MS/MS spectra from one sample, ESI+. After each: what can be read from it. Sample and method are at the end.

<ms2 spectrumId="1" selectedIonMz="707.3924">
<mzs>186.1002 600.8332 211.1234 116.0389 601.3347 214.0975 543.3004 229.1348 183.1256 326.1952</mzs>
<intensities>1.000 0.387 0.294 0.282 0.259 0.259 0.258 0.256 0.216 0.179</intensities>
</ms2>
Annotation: Not annotated. tR 3.3 min.

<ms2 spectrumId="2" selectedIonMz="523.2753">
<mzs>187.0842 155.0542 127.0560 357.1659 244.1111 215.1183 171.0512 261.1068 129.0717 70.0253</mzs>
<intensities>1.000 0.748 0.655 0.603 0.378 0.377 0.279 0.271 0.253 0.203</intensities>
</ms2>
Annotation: No annotation. tR 1.8 min.

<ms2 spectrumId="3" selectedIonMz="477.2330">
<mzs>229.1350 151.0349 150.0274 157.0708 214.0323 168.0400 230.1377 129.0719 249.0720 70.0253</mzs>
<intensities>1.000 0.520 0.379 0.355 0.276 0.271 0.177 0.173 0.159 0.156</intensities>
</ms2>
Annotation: Low-mass fragments fit 168.0400 C6H6N3O3+. tR 1.2 min.

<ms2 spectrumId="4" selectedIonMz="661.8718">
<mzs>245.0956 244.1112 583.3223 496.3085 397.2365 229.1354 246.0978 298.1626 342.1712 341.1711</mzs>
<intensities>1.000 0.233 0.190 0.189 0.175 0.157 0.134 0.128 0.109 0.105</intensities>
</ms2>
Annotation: No annotation. tR 3.4 min.

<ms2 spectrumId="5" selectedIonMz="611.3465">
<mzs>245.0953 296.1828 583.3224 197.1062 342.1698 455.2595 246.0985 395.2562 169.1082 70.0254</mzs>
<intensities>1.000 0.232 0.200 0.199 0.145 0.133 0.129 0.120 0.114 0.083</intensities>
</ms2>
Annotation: Low-mass fragments fit 169.1082 C7H13N4O+. tR 3.4 min.

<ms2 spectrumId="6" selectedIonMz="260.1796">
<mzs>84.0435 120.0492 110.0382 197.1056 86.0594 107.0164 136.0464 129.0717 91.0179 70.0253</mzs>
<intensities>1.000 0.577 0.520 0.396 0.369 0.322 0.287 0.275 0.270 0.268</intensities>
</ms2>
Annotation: Low-mass fragments fit 86.0594 C4H8NO+. tR 1.2 min.

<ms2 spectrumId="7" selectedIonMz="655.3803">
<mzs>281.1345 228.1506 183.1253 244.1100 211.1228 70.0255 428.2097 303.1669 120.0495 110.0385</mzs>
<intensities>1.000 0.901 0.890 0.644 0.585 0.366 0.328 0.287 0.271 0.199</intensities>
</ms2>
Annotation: Unknown. tR 4.0 min.

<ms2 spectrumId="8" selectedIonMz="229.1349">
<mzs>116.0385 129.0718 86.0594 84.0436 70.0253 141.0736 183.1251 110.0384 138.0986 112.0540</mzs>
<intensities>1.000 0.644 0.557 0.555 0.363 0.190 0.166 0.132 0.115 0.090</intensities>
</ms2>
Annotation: Low-mass fragments fit 86.0594 C4H8NO+, 84.0436 C4H6NO+. Possible markers: 84.0436 (glutamate or glutamine fragment). tR 0.8 min.

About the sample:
Organism or sample type: Paenibacillus
MS platform: impact HD
Study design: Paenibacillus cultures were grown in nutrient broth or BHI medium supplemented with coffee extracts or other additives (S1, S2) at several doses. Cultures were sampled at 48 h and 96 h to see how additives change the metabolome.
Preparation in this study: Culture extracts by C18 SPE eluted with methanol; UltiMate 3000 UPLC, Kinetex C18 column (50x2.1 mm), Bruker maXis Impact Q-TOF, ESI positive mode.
Treatment: coffee extract
Medium: BHI
Material: bacterial culture extract
Time: 48 h
Project: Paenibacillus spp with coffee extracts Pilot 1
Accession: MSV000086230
